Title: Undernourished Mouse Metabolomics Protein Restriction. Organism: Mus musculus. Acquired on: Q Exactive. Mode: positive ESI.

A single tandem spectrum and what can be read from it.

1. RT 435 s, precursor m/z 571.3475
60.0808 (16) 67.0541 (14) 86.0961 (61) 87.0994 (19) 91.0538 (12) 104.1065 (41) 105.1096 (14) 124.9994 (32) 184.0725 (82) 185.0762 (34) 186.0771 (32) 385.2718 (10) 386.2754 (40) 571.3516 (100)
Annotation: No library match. Formula: undetermined. Fragments with one fitting formula: 104.1065 C5H14NO+, 86.0961 C5H12N+, 60.0808 C3H10N+. Possible markers: 104.1065 (choline).
